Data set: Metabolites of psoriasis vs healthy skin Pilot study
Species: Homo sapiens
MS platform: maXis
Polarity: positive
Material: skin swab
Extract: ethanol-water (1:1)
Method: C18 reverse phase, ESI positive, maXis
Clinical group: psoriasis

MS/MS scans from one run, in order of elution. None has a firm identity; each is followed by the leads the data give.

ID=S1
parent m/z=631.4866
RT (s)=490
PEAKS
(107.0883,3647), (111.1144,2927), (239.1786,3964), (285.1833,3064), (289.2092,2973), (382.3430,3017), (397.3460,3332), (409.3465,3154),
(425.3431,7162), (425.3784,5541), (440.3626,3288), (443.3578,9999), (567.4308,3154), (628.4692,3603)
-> Unassigned.

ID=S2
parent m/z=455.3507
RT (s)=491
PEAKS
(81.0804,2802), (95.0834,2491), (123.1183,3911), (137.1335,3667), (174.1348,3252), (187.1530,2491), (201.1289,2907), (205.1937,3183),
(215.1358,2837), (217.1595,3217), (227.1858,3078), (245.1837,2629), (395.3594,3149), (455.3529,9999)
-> Tentative composition C30H47O3+. A better scan would help confirm this. Some main peaks are unassigned, so the spectrum may be mixed.

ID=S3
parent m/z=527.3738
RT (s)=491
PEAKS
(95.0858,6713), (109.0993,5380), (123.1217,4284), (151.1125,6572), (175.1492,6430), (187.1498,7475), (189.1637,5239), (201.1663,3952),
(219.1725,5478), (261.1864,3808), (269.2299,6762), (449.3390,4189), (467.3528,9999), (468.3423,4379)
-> Composition C33H51O5+; not identified further. Some main peaks are unassigned, so the spectrum may be mixed.

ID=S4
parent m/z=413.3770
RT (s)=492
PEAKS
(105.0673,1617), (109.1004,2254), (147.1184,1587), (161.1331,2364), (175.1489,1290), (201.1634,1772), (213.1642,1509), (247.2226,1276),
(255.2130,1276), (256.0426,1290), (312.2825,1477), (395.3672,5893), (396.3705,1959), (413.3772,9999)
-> Small ions: 161.1331 C12H17+.

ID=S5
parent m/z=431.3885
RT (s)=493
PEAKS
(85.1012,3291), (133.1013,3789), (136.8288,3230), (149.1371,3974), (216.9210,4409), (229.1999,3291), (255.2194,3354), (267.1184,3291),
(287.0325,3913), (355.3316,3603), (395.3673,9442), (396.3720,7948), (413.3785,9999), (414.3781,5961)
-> Precursor loses H2O to 413.3785, 2 H2O to 395.3673. Small ions: 133.1013 C10H13+, 85.1012 C6H13+.

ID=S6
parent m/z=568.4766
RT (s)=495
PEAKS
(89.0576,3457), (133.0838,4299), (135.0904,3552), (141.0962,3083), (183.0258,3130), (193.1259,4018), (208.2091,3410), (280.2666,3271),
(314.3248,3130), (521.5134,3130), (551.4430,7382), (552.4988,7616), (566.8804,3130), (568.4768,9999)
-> Tentative composition C30H66NO8+. A better scan would help confirm this. Some main peaks are unassigned, so the spectrum may be mixed.

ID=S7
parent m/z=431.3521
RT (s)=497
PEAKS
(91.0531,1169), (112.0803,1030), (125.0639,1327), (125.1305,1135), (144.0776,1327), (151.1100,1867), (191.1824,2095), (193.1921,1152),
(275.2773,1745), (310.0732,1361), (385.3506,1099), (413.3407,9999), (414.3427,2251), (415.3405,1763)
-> Composition C28H47O3+; not identified further. Some main peaks are unassigned, so the spectrum may be mixed.

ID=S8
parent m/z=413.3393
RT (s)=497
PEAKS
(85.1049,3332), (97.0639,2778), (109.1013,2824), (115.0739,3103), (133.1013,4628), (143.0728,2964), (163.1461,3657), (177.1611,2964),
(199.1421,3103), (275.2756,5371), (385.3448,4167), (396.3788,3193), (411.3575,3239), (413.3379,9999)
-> Precursor loses CO to 385.3448. Small ions: 133.1013 C10H13+, 109.1013 C8H13+.

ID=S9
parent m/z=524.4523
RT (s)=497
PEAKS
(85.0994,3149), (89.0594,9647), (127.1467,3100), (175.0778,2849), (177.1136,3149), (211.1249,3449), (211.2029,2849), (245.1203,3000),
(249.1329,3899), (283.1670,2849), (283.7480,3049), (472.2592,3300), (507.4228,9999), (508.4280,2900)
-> Tentative composition C28H62NO7+. A better scan would help confirm this. Some main peaks are unassigned, so the spectrum may be mixed.

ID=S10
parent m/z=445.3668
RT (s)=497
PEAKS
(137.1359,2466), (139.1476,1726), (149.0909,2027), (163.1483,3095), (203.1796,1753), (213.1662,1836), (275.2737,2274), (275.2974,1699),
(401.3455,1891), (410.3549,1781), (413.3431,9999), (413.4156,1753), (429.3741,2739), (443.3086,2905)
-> Ranked ion formulas (unconfirmed): C29H49O3+ 0.37. Small ions: 163.1483 C12H19+, 139.1476 C10H19+.

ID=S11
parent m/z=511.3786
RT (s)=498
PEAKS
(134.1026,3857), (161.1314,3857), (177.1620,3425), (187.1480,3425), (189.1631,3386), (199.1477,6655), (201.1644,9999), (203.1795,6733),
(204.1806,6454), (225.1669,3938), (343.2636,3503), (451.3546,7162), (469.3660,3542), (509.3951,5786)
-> Composition C33H51O4+; not identified further.

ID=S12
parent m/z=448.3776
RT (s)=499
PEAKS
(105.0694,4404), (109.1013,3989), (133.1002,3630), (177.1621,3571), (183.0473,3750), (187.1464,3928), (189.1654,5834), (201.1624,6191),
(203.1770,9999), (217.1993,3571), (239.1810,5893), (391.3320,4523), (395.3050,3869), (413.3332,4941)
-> Small ions: 109.1013 C8H13+, 105.0694 C8H9+.

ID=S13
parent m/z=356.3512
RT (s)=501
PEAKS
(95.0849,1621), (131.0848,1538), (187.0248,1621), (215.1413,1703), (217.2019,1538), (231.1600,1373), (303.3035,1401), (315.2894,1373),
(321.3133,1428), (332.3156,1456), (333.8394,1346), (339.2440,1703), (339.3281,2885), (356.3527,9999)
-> Precursor loses H2O + NH3 to 321.3133. Small ions: 95.0849 C7H11+.

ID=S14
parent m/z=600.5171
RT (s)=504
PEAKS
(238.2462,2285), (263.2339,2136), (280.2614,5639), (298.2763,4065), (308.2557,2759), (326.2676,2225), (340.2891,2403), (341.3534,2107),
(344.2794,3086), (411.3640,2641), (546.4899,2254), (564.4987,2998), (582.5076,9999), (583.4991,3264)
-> Precursor loses H2O to 582.5076.

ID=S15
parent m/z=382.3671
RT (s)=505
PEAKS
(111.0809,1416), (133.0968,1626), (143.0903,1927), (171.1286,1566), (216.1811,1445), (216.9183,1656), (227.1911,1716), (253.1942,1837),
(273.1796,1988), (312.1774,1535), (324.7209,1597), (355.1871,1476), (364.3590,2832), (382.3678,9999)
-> Small ions: 133.0968 C5H13N2O2+, 111.0809 C7H11O+.

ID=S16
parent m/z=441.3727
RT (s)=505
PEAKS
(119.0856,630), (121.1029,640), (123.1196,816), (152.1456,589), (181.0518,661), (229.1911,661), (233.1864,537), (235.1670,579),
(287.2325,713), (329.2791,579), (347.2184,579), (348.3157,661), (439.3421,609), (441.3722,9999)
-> Tentative composition C30H49O2+. A better scan would help confirm this.

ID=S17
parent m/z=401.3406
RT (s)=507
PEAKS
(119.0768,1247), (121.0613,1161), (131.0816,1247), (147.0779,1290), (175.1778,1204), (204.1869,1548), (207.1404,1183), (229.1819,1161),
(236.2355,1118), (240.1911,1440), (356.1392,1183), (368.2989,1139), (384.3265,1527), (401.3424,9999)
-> Tentative composition C27H45O2+. A better scan would help confirm this.

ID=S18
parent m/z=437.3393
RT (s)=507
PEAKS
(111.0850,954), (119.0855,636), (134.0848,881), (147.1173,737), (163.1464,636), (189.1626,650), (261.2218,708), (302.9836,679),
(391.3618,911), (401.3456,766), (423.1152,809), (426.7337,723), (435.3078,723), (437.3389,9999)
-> Tentative composition C28H46NaO2+. Another ion of the same compound would help confirm this.

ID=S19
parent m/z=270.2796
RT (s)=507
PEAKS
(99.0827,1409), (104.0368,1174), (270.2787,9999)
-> Tentative composition C17H36NO+. A better scan would help confirm this.

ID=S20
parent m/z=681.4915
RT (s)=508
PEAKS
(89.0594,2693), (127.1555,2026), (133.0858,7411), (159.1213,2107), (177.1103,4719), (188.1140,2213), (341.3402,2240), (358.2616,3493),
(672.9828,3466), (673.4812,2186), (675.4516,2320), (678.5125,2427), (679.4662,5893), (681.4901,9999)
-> Small ions: 133.0858 C6H13O3+, 89.0594 C4H9O2+. Possible markers: 133.0858 (polyethylene glycol unit), 89.0594 (polyethylene glycol unit).

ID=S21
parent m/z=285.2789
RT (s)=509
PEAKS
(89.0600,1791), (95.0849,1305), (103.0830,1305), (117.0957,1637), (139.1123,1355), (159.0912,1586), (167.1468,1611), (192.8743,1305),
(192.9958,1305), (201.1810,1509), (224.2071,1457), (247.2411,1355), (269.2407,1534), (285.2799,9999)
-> C18H37O2+; most likely C18H36O2 as [M+H]+. No structure assigned.

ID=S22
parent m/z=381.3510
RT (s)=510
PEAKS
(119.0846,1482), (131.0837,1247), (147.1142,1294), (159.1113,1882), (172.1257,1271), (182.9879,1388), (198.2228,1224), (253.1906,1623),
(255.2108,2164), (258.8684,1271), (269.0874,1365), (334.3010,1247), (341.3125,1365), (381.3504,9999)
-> No annotation.

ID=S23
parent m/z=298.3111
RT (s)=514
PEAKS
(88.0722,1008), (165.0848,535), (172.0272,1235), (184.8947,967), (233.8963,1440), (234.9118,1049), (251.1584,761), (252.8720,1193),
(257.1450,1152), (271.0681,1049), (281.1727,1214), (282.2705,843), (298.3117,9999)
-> Tentative composition C19H40NO+.

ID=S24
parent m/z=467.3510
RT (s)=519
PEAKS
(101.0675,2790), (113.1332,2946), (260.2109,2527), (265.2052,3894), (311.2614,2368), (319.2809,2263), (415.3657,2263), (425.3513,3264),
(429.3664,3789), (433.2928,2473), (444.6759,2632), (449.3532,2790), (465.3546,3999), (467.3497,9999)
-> Tentative composition C29H48NaO3+. Another ion of the same compound would help confirm this. Some main peaks are unassigned, so the spectrum may be mixed.

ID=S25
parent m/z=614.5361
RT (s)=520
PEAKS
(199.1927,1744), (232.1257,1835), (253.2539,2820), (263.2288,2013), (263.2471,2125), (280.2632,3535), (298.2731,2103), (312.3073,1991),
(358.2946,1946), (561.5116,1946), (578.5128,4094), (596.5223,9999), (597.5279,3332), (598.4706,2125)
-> Composition C36H72NO6+; not identified further.

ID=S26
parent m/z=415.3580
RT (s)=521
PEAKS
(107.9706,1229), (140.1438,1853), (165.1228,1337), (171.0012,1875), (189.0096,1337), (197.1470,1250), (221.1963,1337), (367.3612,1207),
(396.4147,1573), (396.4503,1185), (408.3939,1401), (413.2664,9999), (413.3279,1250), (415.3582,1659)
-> Small ions: 165.1228 C6H17N2O3+, 140.1438 C9H18N+.

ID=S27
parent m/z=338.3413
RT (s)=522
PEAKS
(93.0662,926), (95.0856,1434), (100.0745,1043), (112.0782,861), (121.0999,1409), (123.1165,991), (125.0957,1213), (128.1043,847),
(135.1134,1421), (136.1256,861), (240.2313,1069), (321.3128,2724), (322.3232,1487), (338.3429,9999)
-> Tentative composition C22H44NO+.

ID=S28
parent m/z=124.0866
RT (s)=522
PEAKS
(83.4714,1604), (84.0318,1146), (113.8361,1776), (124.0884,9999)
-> Tentative composition C6H10N3+. A better scan would help confirm this.

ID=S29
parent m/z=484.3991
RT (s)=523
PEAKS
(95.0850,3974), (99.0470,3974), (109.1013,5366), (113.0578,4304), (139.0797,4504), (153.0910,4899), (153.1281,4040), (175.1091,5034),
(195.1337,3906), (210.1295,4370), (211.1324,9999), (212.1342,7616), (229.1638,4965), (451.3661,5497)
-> Small ions: 109.1013 C8H13+, 95.0850 C7H11+.
